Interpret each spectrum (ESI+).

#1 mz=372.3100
(57.071,6.6) <C4H9+>, (58.047,3.9), (62.982,4.0)
(71.086,4.1) <C5H11+>, (73.029,19.0) <C3H5O2+>, (89.060,5.0)
(120.016,3.8), (283.263,100.0) <C18H35O2+ (loss of C3H7NO2)>, (344.176,27.0)
(356.212,37.1)
ID: Tentative composition C21H42NO4+. This spectrum alone may not be enough to confirm it. RT = 11.4 min

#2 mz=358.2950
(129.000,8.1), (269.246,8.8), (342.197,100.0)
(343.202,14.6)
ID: Tentative composition C20H40NO4+. This ion alone may not settle the call. RT = 11.4 min

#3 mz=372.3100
(57.071,12.3) <C4H9+>, (71.086,6.9) <C5H11+>, (73.029,11.3) <C3H5O2+>
(89.060,8.5), (283.263,100.0) <C18H35O2+ (loss of C3H7NO2)>, (325.856,5.8)
(327.202,7.2), (344.176,22.1), (356.212,54.5)
ID: Tentative composition C21H42NO4+. This spectrum alone may not be enough to confirm it. RT = 11.4 min

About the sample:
Instrument: Q Exactive
Preparation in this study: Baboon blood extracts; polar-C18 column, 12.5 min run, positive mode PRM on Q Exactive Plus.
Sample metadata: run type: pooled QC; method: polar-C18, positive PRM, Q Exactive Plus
Title: Massive UTEP BB Pos PRM 04192019
Repository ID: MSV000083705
